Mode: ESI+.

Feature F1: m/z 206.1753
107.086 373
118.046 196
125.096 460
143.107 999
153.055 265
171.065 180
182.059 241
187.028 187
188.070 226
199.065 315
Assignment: Assigned ions: 143.107 C8H15O2+, 107.086 C8H11+. C10H24NO3+; most likely C10H20O3 as [M+NH4]+. No structure assigned. Retention 1.0 min.

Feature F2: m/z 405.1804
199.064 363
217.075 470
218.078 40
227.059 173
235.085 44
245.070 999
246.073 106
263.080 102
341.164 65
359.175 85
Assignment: Candidate ion formulas, none certain: C16H29N4O6S+ (96% of fragment height). Retention 1.0 min.

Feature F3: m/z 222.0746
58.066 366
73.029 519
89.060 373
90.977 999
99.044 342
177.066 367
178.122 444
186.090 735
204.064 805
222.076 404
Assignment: Ion formula probably C11H12NO4+. A better scan would help confirm this. Retention 1.0 min.

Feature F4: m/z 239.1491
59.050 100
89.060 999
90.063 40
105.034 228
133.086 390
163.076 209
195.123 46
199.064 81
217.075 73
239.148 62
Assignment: Peaks explained: 133.086 C6H13O3+, 105.034 C7H5O+, 89.060 C4H9O2+. [M+H]+ of C10H22O6; probably pentaethylene glycol, OCCOCCOCCOCCOCCO or a near isomer. Retention 1.0 min.
Candidates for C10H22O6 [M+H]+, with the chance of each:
- 0.45 pentaethylene glycol, OCCOCCOCCOCCOCCO
- 0.55 none of these

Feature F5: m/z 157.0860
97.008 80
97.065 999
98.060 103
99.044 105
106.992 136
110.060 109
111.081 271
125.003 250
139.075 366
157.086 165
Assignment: Fragment formulas: 139.075 C8H11O2+, 111.081 C7H11O+, 97.065 C6H9O+. C8H13O3+; most likely C8H12O3 as [M+H]+. No structure assigned. Retention 1.0 min.
Candidates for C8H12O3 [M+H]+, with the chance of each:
- 0.14 6-(2-oxopropyl)oxan-2-one, CC(=O)CC1CCCC(=O)O1
- 0.08 5-butanoyloxolan-2-one, CCCC(=O)C1CCC(=O)O1
- 0.04 3-(3-oxobutyl)oxolan-2-one, CC(=O)CCC1CCOC1=O
- 0.74 none of these

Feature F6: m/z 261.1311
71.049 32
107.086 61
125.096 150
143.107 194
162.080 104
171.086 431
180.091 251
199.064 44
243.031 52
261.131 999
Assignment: By mass alone: 107.086 C8H11+. Retention 1.0 min.

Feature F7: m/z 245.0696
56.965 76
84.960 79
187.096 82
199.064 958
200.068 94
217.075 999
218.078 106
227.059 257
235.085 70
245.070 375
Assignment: Likely metal adduct ion. Retention 1.0 min.

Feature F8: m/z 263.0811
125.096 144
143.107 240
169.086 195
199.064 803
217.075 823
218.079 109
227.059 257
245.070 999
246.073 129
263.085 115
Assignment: Candidate ion formulas, none certain: C9H21KO4P+ (64% of fragment height); C8H15N4O4S+ (63% of fragment height); C10H16ClN2O4+ (72% of fragment height). If right, neutral C9H21O4P, [M+K]+. Mass differences fit H2O to 245.070, 2 H2O to 227.059, CH2O2 to 217.075, CH2O2 + H2O to 199.064. Retention 1.0 min.

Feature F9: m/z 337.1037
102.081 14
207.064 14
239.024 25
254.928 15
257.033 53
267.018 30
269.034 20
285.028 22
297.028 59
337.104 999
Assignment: Ion formula probably C18H18NaO5+. A better scan would help confirm this. Retention 1.0 min.

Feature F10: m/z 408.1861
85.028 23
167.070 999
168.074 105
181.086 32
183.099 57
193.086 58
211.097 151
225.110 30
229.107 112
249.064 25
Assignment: Main product ions: 229.107 C11H17O5+, 211.097 C11H15O4+, 193.086 C11H13O3+, 167.070 C9H11O3+. Tentatively COc1cc(CC(O)CO)cc(OC)c1OC1OC(CO)C(O)C(O)C1O or a related isomer (C17H26O10, [M+NH4]+). Retention 1.0 min.
Candidates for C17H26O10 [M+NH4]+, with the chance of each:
- 0.53 COc1cc(CC(O)CO)cc(OC)c1OC1OC(CO)C(O)C(O)C1O
- 0.10 Todatriol glucoside, COc1cc(CC(O)COC2OC(CO)C(O)C(O)C2O)cc(O)c1OC
- 0.06 COc1cc(CC(O)COC2OC(CO)C(O)C(O)C2O)cc(OC)c1O
- 0.31 none of these

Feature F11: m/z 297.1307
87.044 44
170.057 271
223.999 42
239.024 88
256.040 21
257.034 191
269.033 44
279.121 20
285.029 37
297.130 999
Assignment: By mass alone: 87.044 C4H7O2+. Retention 1.0 min.

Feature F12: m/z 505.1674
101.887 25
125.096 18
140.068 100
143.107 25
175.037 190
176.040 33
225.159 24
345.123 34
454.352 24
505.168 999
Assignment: The ion is C23H30NaO11+. A better scan would help confirm this. Retention 1.0 min.

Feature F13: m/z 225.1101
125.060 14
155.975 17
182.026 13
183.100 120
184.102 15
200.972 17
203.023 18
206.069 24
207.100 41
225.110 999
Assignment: C10H18NaO4+; most likely C10H18O4 as [M+Na]+. No structure assigned. A better scan would help confirm this. Retention 1.0 min.

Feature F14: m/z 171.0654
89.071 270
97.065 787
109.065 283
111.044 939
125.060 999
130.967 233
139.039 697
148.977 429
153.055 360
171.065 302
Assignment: Fragment formulas: 139.039 C7H7O3+, 125.060 C7H9O2+, 111.044 C6H7O2+, 97.065 C6H9O+. C8H11O4+; most likely C8H10O4 as [M+H]+. No structure assigned. Retention 1.0 min.

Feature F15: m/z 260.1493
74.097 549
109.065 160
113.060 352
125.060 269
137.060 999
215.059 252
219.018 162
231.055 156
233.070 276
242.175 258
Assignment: Peaks explained: 137.060 C8H9O2+, 125.060 C7H9O2+, 113.060 C6H9O2+, 109.065 C7H9O+. Ion formula probably C12H22NO5+. Retention 0.9 min.

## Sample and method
Organism: Homo sapiens
Acquired on: Q Exactive
Run details: time: day 8; extract: ethanol-water (9:1); material: arm skin swab; method: C18 reverse phase, positive ESI, Q Exactive
